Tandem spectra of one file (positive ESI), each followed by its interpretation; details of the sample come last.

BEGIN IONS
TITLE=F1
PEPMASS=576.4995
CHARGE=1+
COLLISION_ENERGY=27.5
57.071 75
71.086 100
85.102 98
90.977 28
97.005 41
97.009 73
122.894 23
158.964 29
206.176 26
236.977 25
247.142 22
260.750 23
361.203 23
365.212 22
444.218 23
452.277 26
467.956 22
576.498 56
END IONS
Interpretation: Ion formula probably C36H66NO4+. This scan alone may not settle the call. Much of the strong signal is not assigned to this ion. RT = 10.5 min

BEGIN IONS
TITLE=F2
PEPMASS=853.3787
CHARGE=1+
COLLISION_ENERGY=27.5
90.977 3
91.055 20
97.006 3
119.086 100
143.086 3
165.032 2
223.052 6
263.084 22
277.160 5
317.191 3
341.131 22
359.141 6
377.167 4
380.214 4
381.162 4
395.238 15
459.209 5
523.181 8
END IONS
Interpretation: Tentatively CC(C)(c1ccccc1)c1ccc(OP2OCC3(CO2)COP(Oc2ccc(C(C)(C)c4ccccc4)cc2C(C)(C)c2ccccc2)OC3)c(C(C)(C)c2ccccc2)c1 or a related isomer (C53H58O6P2, [M+H]+). RT = 10.6 min.
Candidates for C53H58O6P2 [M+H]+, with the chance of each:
  26% CC(C)(c1ccccc1)c1ccc(OP2OCC3(CO2)COP(Oc2ccc(C(C)(C)c4ccccc4)cc2C(C)(C)c2ccccc2)OC3)c(C(C)(C)c2ccccc2)c1
  6% CC(C)(c1ccccc1)c1ccc(OP2OCC3(CO2)COP(Oc2ccc(C(C)(C)c4ccccc4)cc2C(C)(C)c2ccccc2)OC3)c(CCCc2ccccc2)c1
  68% something else
Annotated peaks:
  91.055 C7H7+
  119.086 C9H11+
  223.052 C11H12O3P+
  263.084 C14H16O3P+
  277.160 C20H21O+
  341.131 C20H22O3P+
  395.238 C29H31O+
  523.181 C29H33O5P2+

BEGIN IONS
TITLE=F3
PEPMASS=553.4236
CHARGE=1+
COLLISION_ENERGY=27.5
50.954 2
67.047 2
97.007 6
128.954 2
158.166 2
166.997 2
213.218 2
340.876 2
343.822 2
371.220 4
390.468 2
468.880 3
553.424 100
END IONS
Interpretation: Ion formula probably C34H58NaO4+. Another ion of the same compound would help confirm this. RT = 10.6 min

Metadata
Organism or sample type: Homo sapiens
Mass spectrometer: Thermo Q Exactive Orbitrap
Treatment: adipogenic differentiation cocktail
Method: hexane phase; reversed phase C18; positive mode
Time: day 6
Strain: TERT-hWA
Material: Adipocyte spheroids
Extract: hexane phase
Dataset: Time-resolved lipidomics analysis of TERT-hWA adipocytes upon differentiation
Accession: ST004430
